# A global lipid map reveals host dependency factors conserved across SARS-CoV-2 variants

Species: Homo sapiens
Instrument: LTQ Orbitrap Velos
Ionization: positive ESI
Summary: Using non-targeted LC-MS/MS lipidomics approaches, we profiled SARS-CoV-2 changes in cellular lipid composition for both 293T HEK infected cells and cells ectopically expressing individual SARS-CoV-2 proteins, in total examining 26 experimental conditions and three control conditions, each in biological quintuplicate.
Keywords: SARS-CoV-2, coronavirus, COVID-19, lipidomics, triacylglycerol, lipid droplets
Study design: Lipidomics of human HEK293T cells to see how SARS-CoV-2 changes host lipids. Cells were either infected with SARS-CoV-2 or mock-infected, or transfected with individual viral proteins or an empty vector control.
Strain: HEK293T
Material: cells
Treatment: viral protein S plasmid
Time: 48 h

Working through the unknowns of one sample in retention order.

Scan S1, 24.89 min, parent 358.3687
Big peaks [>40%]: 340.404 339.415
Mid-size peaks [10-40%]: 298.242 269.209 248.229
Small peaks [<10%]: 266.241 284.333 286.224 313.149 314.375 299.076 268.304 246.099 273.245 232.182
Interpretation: Ion formula probably C22H48NO2+.

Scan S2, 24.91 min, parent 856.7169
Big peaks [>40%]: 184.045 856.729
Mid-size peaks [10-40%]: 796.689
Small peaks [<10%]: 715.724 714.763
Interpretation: Ion formula probably C50H99NO7P+. A better scan would help confirm this.

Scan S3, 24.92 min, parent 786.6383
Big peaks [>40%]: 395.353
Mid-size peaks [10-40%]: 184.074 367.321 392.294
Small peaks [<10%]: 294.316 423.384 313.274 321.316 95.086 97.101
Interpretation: Tentatively the lipid PE O-40:2 (C45H88NO7P, [M+H]+).
Annotated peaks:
- m/z 95.086 C7H11+
- m/z 97.101 C7H13+
- m/z 184.074 C5H15NO4P+
- m/z 294.316 C20H40N+
- m/z 313.274 C19H37O3+
- m/z 321.316 C22H41O+
- m/z 367.321 C23H43O3+
- m/z 392.294 C20H43NO4P+
- m/z 395.353 C25H47O3+
- m/z 423.384 C27H51O3+

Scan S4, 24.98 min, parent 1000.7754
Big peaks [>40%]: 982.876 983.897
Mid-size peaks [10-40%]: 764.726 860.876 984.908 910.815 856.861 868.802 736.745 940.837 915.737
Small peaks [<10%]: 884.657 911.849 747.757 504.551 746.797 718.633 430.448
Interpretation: Ion formula probably C60H107NO8P+. A better scan would help confirm this.

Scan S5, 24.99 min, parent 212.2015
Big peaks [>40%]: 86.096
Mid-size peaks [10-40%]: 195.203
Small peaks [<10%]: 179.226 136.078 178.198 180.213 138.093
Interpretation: Ion formula probably C13H26NO+.
Annotated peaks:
- m/z 86.096 C5H12N+

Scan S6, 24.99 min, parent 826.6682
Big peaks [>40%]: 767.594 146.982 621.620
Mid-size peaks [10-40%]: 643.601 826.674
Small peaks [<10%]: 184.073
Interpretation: Ion C46H94NNaO7P+, likely [M+Na]+ of C46H94NO7P; structure open. Likely class: Glycerophospholipids.
Annotated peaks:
- m/z 146.982 C2H5NaO4P+
- m/z 621.620 C41H81O3+
- m/z 643.601 C41H80NaO3+
- m/z 767.594 C43H85NaO7P+ loss of C3H9N
- m/z 826.674 C46H94NNaO7P+ (precursor)

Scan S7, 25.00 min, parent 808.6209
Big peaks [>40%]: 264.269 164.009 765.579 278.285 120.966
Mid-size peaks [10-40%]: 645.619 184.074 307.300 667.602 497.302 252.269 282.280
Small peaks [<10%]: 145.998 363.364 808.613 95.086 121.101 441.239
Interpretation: Ion formula probably C47H87NO7P+. A better scan would help confirm this.
Annotated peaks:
- m/z 95.086 C7H11+
- m/z 121.101 C9H13+
- m/z 184.074 C5H15NO4P+
- m/z 252.269 C17H34N+
- m/z 264.269 C18H34N+
- m/z 278.285 C19H36N+
- m/z 282.280 C18H36NO+
- m/z 307.300 C21H39O+
- m/z 363.364 C25H47O+
- m/z 645.619 C43H81O3+
- m/z 667.602 C45H79O3+
- m/z 765.579 C45H82O7P+ loss of C2H5N

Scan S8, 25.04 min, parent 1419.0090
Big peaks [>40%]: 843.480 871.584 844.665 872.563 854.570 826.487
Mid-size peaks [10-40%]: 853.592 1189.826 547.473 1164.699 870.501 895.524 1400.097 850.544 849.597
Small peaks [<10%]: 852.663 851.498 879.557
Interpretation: Ion formula probably C77H146NO17P2+. Some main peaks are unassigned, so the spectrum may be mixed.

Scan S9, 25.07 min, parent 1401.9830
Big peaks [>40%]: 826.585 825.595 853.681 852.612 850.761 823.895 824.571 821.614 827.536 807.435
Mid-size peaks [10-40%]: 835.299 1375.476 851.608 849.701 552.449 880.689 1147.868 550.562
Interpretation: Ion formula probably C77H143O17P2+. Another ion of the same compound would help confirm this. Some main peaks are unassigned, so the spectrum may be mixed.

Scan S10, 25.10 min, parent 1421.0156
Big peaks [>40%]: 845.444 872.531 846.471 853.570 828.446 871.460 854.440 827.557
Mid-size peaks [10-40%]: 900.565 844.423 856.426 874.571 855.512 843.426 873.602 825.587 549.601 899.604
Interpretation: Ion formula probably C77H146NO17P2+. The selected precursor is its M+2 isotope peak.

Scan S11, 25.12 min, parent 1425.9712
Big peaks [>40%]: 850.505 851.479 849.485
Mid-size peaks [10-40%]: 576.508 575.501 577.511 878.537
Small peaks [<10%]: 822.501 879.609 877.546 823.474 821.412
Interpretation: Ion formula probably C77H142NaO17P2+. The selected precursor is its M+2 isotope peak.

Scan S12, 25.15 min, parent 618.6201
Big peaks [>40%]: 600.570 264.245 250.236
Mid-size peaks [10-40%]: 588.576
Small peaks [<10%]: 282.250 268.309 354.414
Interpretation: Ion formula C41H80NO2+; adduct and structure open. A better scan would help confirm this. Some main peaks are unassigned, so the spectrum may be mixed.

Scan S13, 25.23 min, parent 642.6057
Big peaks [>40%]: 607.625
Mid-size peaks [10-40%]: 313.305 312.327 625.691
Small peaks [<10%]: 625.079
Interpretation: Ion formula probably C39H80NO5+. Some main peaks are unassigned, so the spectrum may be mixed.

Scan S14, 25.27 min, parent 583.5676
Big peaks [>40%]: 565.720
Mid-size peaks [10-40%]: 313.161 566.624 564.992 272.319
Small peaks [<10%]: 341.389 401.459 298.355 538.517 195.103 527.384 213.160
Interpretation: Ion formula C37H75O4+; adduct and structure open. A better scan would help confirm this. Some main peaks are unassigned, so the spectrum may be mixed.

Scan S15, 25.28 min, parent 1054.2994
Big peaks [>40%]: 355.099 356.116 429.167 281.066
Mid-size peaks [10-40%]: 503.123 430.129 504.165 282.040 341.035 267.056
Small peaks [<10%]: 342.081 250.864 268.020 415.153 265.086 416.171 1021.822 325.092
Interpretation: Likely siloxane background ion. A better scan would help confirm this.
